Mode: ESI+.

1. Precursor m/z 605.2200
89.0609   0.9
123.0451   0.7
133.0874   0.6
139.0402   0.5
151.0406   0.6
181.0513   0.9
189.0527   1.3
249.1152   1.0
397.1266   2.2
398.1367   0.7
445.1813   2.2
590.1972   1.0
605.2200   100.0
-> Ion formula C28H38NaO13+; adduct and structure open. RT 142 s.

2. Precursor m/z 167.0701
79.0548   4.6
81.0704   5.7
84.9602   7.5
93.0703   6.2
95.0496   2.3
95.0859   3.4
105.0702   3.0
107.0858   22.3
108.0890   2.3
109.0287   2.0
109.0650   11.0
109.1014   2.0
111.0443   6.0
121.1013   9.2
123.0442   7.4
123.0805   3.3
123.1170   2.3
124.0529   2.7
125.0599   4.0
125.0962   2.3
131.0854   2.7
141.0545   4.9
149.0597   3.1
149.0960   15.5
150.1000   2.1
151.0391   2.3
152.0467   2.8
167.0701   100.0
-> C9H11O3+; most likely C9H10O3 as [M+H]+. No structure assigned. Confidence 0.83. RT 143 s.
Peak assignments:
79.0548 C6H7+
81.0704 C6H9+
93.0703 C7H9+
95.0496 C6H7O+
95.0859 C7H11+
105.0702 C8H9+
109.0287 C6H5O2+
109.0650 C7H9O+
111.0443 C6H7O2+
123.0442 C7H7O2+
124.0529 C7H8O2+•
125.0599 C7H9O2+
141.0545 C7H9O3+
149.0597 C9H9O2+
151.0391 C8H7O3+
152.0467 C8H8O3+•
167.0701 C9H11O3+ precursor

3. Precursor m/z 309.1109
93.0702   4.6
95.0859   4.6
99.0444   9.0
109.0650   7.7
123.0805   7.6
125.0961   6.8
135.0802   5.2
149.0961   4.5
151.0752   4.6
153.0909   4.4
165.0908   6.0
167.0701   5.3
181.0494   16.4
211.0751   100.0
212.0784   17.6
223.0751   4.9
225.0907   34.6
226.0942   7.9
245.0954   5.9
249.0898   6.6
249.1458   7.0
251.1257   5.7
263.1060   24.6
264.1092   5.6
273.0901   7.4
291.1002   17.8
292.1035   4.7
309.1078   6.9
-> Ion formula probably C19H17O4+. Confidence 0.58. RT 143 s.
Peak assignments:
93.0702 C7H9+
95.0859 C7H11+
99.0444 C5H7O2+
109.0650 C7H9O+
151.0752 C9H11O2+
167.0701 C9H11O3+
181.0494 C9H9O4+
211.0751 C14H11O2+
223.0751 C15H11O2+
225.0907 C15H13O2+
245.0954 C18H13O+
263.1060 C18H15O2+
273.0901 C19H13O2+
Candidates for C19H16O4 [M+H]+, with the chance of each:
O=C1C=Cc2ccc(O)c(c2)-c2cc(ccc2O)CCC(=O)C1 (in silico), p=0.07
O=C1C=CC(=O)Cc2ccc(O)c(c2)-c2cc(ccc2O)CC1 (in silico), p=0.04
something else, p=0.89

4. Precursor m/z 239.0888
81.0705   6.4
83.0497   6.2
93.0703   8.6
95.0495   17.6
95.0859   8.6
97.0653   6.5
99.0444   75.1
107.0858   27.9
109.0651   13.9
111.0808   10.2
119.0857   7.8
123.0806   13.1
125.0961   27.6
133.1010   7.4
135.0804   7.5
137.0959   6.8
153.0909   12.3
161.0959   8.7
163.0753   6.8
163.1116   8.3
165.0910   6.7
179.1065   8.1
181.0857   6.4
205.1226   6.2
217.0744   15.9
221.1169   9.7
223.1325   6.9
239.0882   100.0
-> C10H16NaO5+; most likely C10H16O5 as [M+Na]+. No structure assigned. Confidence 0.86. RT 143 s.
Peak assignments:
81.0705 C6H9+
83.0497 C5H7O+
93.0703 C7H9+
95.0495 C6H7O+
95.0859 C7H11+
97.0653 C6H9O+
99.0444 C5H7O2+
107.0858 C8H11+
109.0651 C7H9O+
111.0808 C7H11O+
119.0857 C9H11+
137.0959 C9H13O+
153.0909 C9H13O2+
163.0753 C10H11O2+
165.0910 C10H13O2+
181.0857 C10H13O3+
239.0882 C10H16NaO5+ precursor

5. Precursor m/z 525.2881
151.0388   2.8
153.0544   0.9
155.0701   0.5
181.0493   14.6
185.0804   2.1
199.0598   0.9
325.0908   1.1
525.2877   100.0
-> Likely undecaethylene glycol, OCCOCCOCCOCCOCCOCCOCCOCCOCCOCCOCCO (C22H46O12, [M+Na]+). Class: Organooxygen compounds. Another ion of the same compound would help confirm this. Confidence 0.76. RT 144 s.
Peak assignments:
151.0388 C8H7O3+
153.0544 C8H9O3+
181.0493 C9H9O4+
185.0804 C9H13O4+
199.0598 C9H11O5+
525.2877 C22H46NaO12+ precursor

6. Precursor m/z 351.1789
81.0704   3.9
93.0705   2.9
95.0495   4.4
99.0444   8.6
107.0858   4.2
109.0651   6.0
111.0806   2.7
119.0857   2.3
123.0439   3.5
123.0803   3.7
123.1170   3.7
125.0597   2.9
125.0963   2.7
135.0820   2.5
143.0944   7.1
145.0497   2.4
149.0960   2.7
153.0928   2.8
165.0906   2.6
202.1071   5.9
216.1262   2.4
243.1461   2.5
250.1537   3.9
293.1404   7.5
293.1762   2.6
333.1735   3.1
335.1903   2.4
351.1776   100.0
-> Ion formula probably C17H28NaO6+. This spectrum alone may not be enough to confirm it. Confidence 0.52. RT 144 s.
Peak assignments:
81.0704 C6H9+
93.0705 C7H9+
95.0495 C6H7O+
99.0444 C5H7O2+
107.0858 C8H11+
109.0651 C7H9O+
111.0806 C7H11O+
119.0857 C9H11+
123.0439 C7H7O2+
123.1170 C9H15+
125.0597 C7H9O2+
145.0497 C6H9O4+
149.0960 C10H13O+
165.0906 C10H13O2+
293.1762 C17H25O4+
351.1776 C17H28NaO6+ precursor

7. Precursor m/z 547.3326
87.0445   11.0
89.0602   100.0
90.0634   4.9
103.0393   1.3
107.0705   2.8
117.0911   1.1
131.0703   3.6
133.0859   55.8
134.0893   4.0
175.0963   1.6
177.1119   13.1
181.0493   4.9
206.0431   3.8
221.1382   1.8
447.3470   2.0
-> Likely dodecaethylene glycol, OCCOCCOCCOCCOCCOCCOCCOCCOCCOCCOCCOCCO (C24H50O13, [M+H]+). Class: Organooxygen compounds. Confidence 0.83. RT 145 s.
Peak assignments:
87.0445 C4H7O2+
89.0602 C4H9O2+ from *CCOCCO
133.0859 C6H13O3+ from *CCOCCOCCO
177.1119 C8H17O4+ from *CCOCCOCCOCCO
181.0493 C9H9O4+
Candidates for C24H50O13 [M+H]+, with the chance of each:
dodecaethylene glycol, OCCOCCOCCOCCOCCOCCOCCOCCOCCOCCOCCOCCO, p=0.83
something else, p=0.17

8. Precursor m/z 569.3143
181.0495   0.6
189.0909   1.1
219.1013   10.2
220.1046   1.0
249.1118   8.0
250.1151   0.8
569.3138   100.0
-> Likely dodecaethylene glycol, OCCOCCOCCOCCOCCOCCOCCOCCOCCOCCOCCOCCO (C24H50O13, [M+Na]+). Class: Organooxygen compounds. Another ion of the same compound would help confirm this. Confidence 0.78. RT 146 s.
Peak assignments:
181.0495 C9H9O4+
189.0909 C12H13O2+
219.1013 C13H15O3+
249.1118 C14H17O4+
569.3138 C24H50NaO13+ precursor

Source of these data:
Source given for the study: environmental samples
Instrument: Q-Exactive
Preparation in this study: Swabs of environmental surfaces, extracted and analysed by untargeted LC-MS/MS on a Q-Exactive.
Setting: human habitat
Material: environmental swab
Dataset: MS Human Habitat Group 2
Keywords: Human habitat, metabolomics, meta-metabolomics
